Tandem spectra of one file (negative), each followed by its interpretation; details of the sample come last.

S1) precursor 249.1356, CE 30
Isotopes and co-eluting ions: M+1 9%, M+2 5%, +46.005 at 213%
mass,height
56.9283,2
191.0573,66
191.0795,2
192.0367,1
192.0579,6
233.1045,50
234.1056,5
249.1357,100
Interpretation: Ion formula probably C11H21O6-. Another ion of the same compound would help confirm this. Retention 373 s.

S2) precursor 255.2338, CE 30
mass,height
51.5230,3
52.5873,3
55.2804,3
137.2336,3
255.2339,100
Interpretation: Ion formula probably C16H31O2-. This scan alone may not settle the call. The spectrum may be mixed. Retention 373 s.

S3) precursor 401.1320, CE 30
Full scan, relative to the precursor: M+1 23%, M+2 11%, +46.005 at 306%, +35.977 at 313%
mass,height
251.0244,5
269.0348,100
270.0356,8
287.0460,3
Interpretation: Ranked ion formulas (unconfirmed): C17H26N2O5PS- 0.24. Retention 373 s.

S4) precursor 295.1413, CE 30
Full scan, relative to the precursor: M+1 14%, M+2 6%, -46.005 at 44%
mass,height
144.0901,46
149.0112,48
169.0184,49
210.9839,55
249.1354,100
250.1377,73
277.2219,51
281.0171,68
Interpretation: Mass differences fit CH2O2 to 249.1354. Ion formula probably C12H23O8-. This scan alone may not settle the call. Much of the strong signal is not assigned to this ion. Retention 373 s.

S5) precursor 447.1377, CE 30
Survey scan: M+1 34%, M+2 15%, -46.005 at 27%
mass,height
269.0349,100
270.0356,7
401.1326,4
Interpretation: Ranked ion formulas (unconfirmed): C25H20FN2O5- 0.11. Retention 377 s.

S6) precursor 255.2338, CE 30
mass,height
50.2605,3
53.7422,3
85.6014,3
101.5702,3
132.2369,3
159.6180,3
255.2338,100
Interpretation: Composition C16H31O2-; not identified further. This scan alone may not settle the call. The spectrum may be mixed. Retention 377 s.

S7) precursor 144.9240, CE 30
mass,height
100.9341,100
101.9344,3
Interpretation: Likely inorganic or metal-containing ion. This scan alone may not settle the call. Retention 378 s.

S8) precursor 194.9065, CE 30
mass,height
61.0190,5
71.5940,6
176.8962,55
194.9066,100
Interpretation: Likely inorganic or metal-containing ion. This scan alone may not settle the call. Retention 379 s.

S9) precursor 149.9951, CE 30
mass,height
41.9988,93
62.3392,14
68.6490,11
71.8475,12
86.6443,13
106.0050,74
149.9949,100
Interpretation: Mass differences fit CO2 to 106.0050. C5N3O3-; most likely C5HN3O3 as [M-H]-. No structure assigned. Retention 379 s.

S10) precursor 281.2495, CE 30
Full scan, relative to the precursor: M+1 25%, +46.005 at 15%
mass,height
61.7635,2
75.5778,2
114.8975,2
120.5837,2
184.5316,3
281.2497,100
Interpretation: Composition C18H33O2-; not identified further. This scan alone may not settle the call. Retention 385 s.

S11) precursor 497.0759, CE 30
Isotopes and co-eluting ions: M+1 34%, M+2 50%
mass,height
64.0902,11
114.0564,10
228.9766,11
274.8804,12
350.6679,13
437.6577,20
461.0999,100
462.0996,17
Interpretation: Mass differences fit HCl to 461.0999. Retention 385 s.

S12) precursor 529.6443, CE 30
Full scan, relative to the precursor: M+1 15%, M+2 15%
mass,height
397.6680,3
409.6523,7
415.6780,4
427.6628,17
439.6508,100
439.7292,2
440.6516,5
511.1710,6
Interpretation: Likely inorganic or metal-containing ion. Retention 385 s.

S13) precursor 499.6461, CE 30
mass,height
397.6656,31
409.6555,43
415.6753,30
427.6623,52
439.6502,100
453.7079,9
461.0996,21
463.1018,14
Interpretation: Likely inorganic or metal-containing ion. The spectrum may be mixed. Retention 386 s.

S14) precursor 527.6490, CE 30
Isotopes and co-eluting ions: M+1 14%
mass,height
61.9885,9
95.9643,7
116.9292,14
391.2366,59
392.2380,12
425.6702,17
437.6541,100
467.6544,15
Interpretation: Likely inorganic or metal-containing ion. Retention 386 s.

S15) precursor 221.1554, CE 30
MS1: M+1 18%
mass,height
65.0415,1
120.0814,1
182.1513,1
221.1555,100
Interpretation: Ion formula probably C14H21O2-. This scan alone may not settle the call. Retention 386 s.

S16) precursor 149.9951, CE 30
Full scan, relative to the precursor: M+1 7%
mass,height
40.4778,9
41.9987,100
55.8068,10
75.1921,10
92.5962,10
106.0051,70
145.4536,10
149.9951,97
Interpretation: Mass differences fit CO2 to 106.0051. C5N3O3-; most likely C5HN3O3 as [M-H]-. No structure assigned. Retention 388 s.

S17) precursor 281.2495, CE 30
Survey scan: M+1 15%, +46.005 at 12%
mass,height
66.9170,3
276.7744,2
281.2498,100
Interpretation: Composition C18H33O2-; not identified further. This scan alone may not settle the call. Retention 389 s.

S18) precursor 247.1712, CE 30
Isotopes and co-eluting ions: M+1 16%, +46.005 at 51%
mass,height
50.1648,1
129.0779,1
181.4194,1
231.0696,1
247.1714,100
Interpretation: Composition C16H23O2-; not identified further. Another ion of the same compound would help confirm this. Retention 391 s.

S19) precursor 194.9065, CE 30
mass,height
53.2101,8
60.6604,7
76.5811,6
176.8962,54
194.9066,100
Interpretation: Likely inorganic or metal-containing ion. This scan alone may not settle the call. Retention 392 s.

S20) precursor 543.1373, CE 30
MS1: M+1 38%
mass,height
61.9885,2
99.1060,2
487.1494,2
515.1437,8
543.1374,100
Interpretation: Mass differences fit CO to 515.1437. Ion formula probably C36H19N2O4-. This scan alone may not settle the call. Retention 393 s.

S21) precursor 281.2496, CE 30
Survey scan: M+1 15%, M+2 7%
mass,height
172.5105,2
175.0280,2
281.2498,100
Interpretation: Composition C18H33O2-; not identified further. This scan alone may not settle the call. Retention 393 s.

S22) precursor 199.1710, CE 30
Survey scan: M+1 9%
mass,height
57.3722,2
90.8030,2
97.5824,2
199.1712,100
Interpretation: Composition C12H23O2-; not identified further. This scan alone may not settle the call. Retention 394 s.

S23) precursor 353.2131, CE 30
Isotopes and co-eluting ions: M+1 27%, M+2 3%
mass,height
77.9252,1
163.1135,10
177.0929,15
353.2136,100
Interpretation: C23H29O3-; most likely C23H30O3 as [M-H]-. No structure assigned. Retention 394 s.
Structure candidates for C23H30O3 [M-H]-, most likely first: Cc1cc(C(C)(C)C)cc(Cc2cc(C(C)(C)C)cc(C=O)c2O)c1O, p=0.28; something else, p=0.72

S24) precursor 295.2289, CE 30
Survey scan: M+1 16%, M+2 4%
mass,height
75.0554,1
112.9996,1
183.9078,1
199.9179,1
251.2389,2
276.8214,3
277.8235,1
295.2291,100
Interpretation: Mass differences fit CO2 to 251.2389. Composition C18H31O3-; not identified further. This scan alone may not settle the call. Retention 395 s.

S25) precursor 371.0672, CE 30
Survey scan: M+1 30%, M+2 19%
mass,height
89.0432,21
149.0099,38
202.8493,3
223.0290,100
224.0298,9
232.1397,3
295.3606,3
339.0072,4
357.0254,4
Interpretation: Ranked ion formulas (unconfirmed): C13H15N4O7S- 0.80. If right, neutral C13H16N4O7S, [M-H]-. Retention 396 s.

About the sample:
Mass spectrometer: Thermo Orbitrap Exploris 120
Sample metadata: material: sterilized milk culture; treatment: psychrophilic isolate inoculated, 6.5 C for 10 days; group: psychrophile; method: negative ion mode; strain: isolate A40; chromatography: Reversed phase; ACQUITY UPLC HSS T3 (150 x 2.1mm,1.8um)
Study: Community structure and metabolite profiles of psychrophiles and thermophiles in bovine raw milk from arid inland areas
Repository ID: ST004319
